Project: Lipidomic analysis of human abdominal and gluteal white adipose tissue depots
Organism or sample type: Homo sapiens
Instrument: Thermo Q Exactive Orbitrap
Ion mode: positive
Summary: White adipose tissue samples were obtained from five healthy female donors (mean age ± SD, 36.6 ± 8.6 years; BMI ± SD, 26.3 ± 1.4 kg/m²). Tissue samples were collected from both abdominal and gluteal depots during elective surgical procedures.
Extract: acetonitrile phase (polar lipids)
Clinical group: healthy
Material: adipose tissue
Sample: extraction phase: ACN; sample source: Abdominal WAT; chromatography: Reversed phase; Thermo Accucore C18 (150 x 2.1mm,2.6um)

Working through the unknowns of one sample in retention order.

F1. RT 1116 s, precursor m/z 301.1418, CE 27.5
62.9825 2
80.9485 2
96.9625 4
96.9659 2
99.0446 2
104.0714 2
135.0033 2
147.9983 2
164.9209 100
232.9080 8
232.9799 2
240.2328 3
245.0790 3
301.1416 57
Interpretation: Composition C16H22NaO4+; not identified further. Another ion of the same compound would help confirm this. Some main peaks are unassigned, so the spectrum may be mixed.

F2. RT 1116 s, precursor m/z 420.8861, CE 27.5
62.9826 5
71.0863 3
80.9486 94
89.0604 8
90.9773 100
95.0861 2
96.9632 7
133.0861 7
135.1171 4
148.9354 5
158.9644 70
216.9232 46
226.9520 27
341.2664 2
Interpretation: Reads as inorganic or metal-containing ion. Estimated probability 0.80.

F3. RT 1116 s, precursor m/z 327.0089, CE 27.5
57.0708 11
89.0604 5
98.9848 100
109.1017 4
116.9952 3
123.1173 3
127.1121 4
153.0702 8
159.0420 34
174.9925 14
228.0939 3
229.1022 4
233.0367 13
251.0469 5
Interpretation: Ion formula probably C9H19Cl3O4P+. The spectrum may be mixed.

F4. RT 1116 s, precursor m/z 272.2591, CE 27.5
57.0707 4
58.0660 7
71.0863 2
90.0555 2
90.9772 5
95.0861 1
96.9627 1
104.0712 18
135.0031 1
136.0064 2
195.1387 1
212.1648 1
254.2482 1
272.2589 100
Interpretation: Tentatively 2-(Dodecyldimethylammonio)acetate, CCCCCCCCCCCC[N+](C)(C)CC(=O)[O-] or a related isomer (C16H33NO2, [M+H]+). Likely class: Carboxylic acids and derivatives. Estimated probability 0.69.
Chance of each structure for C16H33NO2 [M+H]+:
  2-(Dodecyldimethylammonio)acetate, CCCCCCCCCCCC[N+](C)(C)CC(=O)[O-] 0.69
  not listed 0.31
Assigned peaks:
  57.0707 C4H9+
  58.0660 C3H8N+
  71.0863 C5H11+
  90.0555 C3H8NO2+ (C13H26 lost)
  95.0861 C7H11+ (C9H23NO2 lost)
  104.0712 C4H10NO2+ (C12H24 lost)
  254.2482 C16H32NO+ (H2O lost)
  272.2589 C16H34NO2+ precursor

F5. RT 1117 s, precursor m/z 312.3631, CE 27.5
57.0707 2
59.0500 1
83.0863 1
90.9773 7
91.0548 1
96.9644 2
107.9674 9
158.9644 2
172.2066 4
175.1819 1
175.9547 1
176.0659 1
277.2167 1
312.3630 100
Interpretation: By mass alone: 172.2066 C11H26N+, 91.0548 C7H7+.

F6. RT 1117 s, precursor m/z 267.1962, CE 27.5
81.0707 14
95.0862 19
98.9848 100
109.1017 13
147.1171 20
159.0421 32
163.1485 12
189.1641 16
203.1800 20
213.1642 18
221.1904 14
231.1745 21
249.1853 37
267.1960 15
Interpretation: Composition C16H27O3+; not identified further. Estimated probability 0.96.
Assigned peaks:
  81.0707 C6H9+ (C10H18O3 lost)
  95.0862 C7H11+ (C9H16O3 lost)
  109.1017 C8H13+ (C8H14O3 lost)
  147.1171 C11H15+ (C5H12O3 lost)
  163.1485 C12H19+ (C4H8O3 lost)
  189.1641 C14H21+ (C2H6O3 lost)
  203.1800 C15H23+ (CH2O2 + H2O lost)
  213.1642 C16H21+ (3 H2O lost)
  221.1904 C15H25O+ (CH2O2 lost)
  231.1745 C16H23O+ (2 H2O lost)
  249.1853 C16H25O2+ (H2O lost)
  267.1960 C16H27O3+ precursor

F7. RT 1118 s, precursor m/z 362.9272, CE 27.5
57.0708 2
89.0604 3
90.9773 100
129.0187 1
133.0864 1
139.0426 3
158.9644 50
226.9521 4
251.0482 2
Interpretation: Reads as salt cluster ion (C5H5O10Na6+). Estimated probability 0.94.

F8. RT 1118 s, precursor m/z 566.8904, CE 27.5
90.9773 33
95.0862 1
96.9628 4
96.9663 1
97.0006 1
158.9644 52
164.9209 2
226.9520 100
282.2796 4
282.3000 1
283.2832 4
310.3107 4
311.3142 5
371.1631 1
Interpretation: Reads as salt cluster ion (C8O8F12Na5+). Estimated probability 0.82.

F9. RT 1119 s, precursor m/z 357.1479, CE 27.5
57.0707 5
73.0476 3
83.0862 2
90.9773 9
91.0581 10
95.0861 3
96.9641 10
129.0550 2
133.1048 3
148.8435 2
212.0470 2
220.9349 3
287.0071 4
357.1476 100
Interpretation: Composition C24H21O3+; not identified further. Possibly formed in the source.

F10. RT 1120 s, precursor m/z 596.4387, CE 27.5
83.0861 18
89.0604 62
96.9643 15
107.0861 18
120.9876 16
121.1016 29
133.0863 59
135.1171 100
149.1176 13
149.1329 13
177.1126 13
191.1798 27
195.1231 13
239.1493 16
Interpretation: Ion formula probably C30H62NO10+. Estimated probability 0.52.
Assigned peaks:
  83.0861 C6H11+
  89.0604 C4H9O2+
  107.0861 C8H11+
  121.1016 C9H13+
  133.0863 C6H13O3+
  135.1171 C10H15+
  149.1176 C7H17O3+
  149.1329 C11H17+
  177.1126 C8H17O4+
  191.1798 C14H23+
  195.1231 C8H19O5+
  239.1493 C10H23O6+

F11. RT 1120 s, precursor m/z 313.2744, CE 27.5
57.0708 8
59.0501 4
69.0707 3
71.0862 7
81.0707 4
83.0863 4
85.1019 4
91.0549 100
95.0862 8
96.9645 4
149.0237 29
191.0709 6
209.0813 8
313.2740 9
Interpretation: A weak lead: MG 16:0, C19H38O4, [M+H-H2O]+. Estimated probability 0.56. The spectrum may be mixed.
Assigned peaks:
  57.0708 C4H9+
  59.0501 C3H7O+
  71.0862 C5H11+
  91.0549 C7H7+
  95.0862 C7H11+
  313.2740 C19H37O3+ precursor

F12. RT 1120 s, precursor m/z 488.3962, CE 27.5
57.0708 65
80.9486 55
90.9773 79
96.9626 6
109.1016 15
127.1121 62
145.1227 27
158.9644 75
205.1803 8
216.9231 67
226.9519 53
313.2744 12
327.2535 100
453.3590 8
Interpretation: Ion formula probably C27H54NO6+. The spectrum may be mixed.

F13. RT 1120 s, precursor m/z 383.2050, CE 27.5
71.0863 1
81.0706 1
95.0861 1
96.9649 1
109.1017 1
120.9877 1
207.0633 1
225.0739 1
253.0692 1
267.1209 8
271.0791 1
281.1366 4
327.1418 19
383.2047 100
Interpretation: Likely Tributyl citrate, CCCCOC(=O)CC(O)(CC(=O)OCCCC)C(=O)OCCCC (C18H32O7, [M+Na]+). Likely class: Carboxylic acids and derivatives. Estimated probability 0.89.
Chance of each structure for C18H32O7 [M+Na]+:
  Tributyl citrate, CCCCOC(=O)CC(O)(CC(=O)OCCCC)C(=O)OCCCC 0.89
  tris(2-methylpropyl) 2-hydroxypropane-1,2,3-tricarboxylate, CC(C)COC(=O)CC(O)(CC(=O)OCC(C)C)C(=O)OCC(C)C 0.06
  not listed 0.05
Assigned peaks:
  71.0863 C5H11+
  81.0706 C6H9+
  95.0861 C7H11+
  207.0633 C9H12NaO4+ (C9H20O3 lost)
  253.0692 C10H14NaO6+ (C8H18O lost)
  267.1209 C12H20NaO5+ (C6H12O2 lost)
  271.0791 C10H16NaO7+ (C8H16 lost)
  281.1366 C13H22NaO5+ (C5H10O2 lost)
  327.1418 C14H24NaO7+ (C4H8 lost)
  383.2047 C18H32NaO7+ precursor

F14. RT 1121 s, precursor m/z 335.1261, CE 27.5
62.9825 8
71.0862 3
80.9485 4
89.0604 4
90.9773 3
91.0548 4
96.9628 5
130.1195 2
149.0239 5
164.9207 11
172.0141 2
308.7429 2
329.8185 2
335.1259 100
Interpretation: Composition C19H20NaO4+; not identified further. Another ion of the same compound would help confirm this.

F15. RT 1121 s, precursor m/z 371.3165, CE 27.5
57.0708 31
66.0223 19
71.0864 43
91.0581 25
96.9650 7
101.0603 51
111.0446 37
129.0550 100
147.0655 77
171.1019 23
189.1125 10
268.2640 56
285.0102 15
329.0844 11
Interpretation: Tentatively Di(2-ethylhexyl) adipate, CCCCC(CC)COC(=O)CCCCC(=O)OCC(CC)CCCC (C22H42O4, [M+H]+). Likely class: Fatty Acyls. Estimated probability 0.67.
Chance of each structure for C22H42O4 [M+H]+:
  Di(2-ethylhexyl) adipate, CCCCC(CC)COC(=O)CCCCC(=O)OCC(CC)CCCC 0.67
  Dioctyl adipate, CCCCCCCCOC(=O)CCCCC(=O)OCCCCCCCC 0.08
  not listed 0.25
Assigned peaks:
  57.0708 C4H9+
  71.0864 C5H11+
  101.0603 C5H9O2+
  111.0446 C6H7O2+
  129.0550 C6H9O3+
  147.0655 C6H11O4+
  171.1019 C9H15O3+
  189.1125 C9H17O4+ (C13H26 lost)

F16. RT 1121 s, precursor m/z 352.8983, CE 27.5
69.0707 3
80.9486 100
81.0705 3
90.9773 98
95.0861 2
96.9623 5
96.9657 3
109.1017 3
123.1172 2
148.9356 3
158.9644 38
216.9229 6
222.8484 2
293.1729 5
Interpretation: Reads as inorganic or metal-containing ion. Estimated probability 0.80.

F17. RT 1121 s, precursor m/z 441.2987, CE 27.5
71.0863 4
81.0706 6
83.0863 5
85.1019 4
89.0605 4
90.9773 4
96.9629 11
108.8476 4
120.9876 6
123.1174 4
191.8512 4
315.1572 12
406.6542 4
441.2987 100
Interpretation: Tentatively Diisononyl phthalate, CC(C)CCCCCCOC(=O)c1ccccc1C(=O)OCCCCCCC(C)C or a related isomer (C26H42O4, [M+Na]+).

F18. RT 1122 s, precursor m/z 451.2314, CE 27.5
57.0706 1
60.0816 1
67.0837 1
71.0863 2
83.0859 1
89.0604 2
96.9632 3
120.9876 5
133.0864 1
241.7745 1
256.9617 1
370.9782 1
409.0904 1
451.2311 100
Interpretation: Composition C22H36NaO8+; not identified further. Another ion of the same compound would help confirm this.

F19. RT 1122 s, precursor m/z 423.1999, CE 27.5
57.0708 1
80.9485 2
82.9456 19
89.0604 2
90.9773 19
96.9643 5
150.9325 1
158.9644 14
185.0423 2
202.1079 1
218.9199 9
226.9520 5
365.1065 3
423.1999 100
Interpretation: Composition C20H32NaO8+; not identified further. Another ion of the same compound would help confirm this.

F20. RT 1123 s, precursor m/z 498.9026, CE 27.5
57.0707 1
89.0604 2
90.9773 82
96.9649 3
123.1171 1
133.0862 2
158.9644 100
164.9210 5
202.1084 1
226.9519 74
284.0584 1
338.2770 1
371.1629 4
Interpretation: Reads as inorganic or metal-containing ion. Estimated probability 0.80.

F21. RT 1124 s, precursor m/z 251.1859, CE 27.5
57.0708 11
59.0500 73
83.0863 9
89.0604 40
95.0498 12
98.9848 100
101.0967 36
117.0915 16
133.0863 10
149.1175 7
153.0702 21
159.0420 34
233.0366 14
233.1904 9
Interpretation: C12H27O5+; most likely C12H26O5 as [M+H]+. No structure assigned. Estimated probability 0.95. The spectrum may be mixed.
Chance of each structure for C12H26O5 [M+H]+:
  Tetrapropylene glycol, CC(O)COC(C)COC(C)COC(C)CO 0.31
  1-[2-[2-(2-hydroxypropoxy)propoxy]propoxy]propan-2-ol, CC(O)COCC(C)OCC(C)OCC(C)O 0.06
  3-[3-[3-(3-hydroxypropoxy)propoxy]propoxy]propan-1-ol, OCCCOCCCOCCCOCCCO 0.05
  CC(O)COC(C)COCC(C)OCC(C)O 0.03
  not listed 0.55
Assigned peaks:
  57.0708 C4H9+ (C8H18O5 lost)
  59.0500 C3H7O+ (C9H20O4 lost)
  83.0863 C6H11+ (C6H16O5 lost)
  89.0604 C4H9O2+ (C8H18O3 lost)
  95.0498 C6H7O+ (C6H20O4 lost)
  101.0967 C6H13O+ (C6H14O4 lost)
  117.0915 C6H13O2+ (C6H14O3 lost)
  133.0863 C6H13O3+ (C6H14O2 lost)
  149.1175 C7H17O3+ (C5H10O2 lost)

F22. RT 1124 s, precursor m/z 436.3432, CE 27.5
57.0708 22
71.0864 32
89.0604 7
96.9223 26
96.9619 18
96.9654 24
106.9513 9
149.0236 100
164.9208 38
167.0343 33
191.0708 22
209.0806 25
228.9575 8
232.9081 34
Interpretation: Tentatively Diisononyl phthalate, CC(C)CCCCCCOC(=O)c1ccccc1C(=O)OCCCCCCC(C)C or a related isomer (C26H42O4, [M+NH4]+). Estimated probability 0.66.
Chance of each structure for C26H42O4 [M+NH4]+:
  Diisononyl phthalate, CC(C)CCCCCCOC(=O)c1ccccc1C(=O)OCCCCCCC(C)C 0.26
  3-O-pentadecyl 1-O-propyl benzene-1,3-dicarboxylate, CCCCCCCCCCCCCCCOC(=O)c1cccc(C(=O)OCCC)c1 0.03
  Dinonyl phthalate, CCCCCCCCCOC(=O)c1ccccc1C(=O)OCCCCCCCCC 0.03
  Octyl decyl phthalate, CCCCCCCCCCOC(=O)c1ccccc1C(=O)OCCCCCCCC 0.03
  not listed 0.65
Assigned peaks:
  57.0708 C4H9+
  71.0864 C5H11+
  149.0236 C8H5O3+
  167.0343 C8H7O4+
  191.0708 C11H11O3+
  209.0806 C11H13O4+

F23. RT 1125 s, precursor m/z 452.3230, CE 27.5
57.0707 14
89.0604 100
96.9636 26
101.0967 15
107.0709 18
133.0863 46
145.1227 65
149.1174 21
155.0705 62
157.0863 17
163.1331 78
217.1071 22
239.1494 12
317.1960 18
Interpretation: Likely Bis[2-(2-butoxyethoxy)ethyl] hexandioate, CCCCOCCOCCOC(=O)CCCCC(=O)OCCOCCOCCCC (C22H42O8, [M+NH4]+). Estimated probability 0.72.
Chance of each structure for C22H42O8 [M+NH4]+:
  Bis[2-(2-butoxyethoxy)ethyl] hexandioate, CCCCOCCOCCOC(=O)CCCCC(=O)OCCOCCOCCCC 0.72
  not listed 0.28
Assigned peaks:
  57.0707 C4H9+ (*CCCC)
  89.0604 C4H9O2+
  101.0967 C6H13O+ (*CCOCCCC)
  107.0709 C4H11O3+
  133.0863 C6H13O3+
  145.1227 C8H17O2+ (*CCOCCOCCCC)
  149.1174 C7H17O3+
  155.0705 C8H11O3+
  157.0863 C8H13O3+
  163.1331 C8H19O3+ (*OCCOCCOCCCC)
  217.1071 C10H17O5+
  239.1494 C10H23O6+

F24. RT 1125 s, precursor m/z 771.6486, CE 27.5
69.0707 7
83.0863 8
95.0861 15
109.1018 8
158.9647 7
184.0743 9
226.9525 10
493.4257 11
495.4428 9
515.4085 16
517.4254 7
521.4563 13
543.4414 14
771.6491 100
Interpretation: By mass alone: 109.1018 C8H13+, 95.0861 C7H11+.

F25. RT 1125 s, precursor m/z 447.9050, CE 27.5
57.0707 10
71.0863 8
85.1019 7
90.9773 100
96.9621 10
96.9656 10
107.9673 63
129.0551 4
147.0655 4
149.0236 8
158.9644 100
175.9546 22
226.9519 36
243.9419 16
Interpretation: Reads as inorganic or metal-containing ion. Estimated probability 0.80.

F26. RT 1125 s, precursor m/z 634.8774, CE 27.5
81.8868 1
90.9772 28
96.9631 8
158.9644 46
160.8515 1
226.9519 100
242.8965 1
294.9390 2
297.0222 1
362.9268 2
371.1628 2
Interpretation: Reads as inorganic or metal-containing ion. Estimated probability 0.80.

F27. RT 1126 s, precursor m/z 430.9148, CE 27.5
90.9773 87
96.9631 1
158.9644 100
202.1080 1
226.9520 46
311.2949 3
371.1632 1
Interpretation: Reads as salt cluster ion (C6H6O12Na7+). Estimated probability 0.84.

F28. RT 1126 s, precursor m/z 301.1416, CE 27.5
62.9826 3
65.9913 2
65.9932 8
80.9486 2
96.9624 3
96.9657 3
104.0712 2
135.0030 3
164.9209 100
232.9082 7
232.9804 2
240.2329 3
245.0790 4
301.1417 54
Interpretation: Composition C16H22NaO4+; not identified further. Another ion of the same compound would help confirm this. Some main peaks are unassigned, so the spectrum may be mixed.

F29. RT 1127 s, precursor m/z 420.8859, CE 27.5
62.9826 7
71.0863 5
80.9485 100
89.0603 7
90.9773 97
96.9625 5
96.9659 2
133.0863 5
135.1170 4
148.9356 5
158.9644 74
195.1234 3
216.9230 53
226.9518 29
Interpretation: Reads as inorganic or metal-containing ion. Estimated probability 0.80.
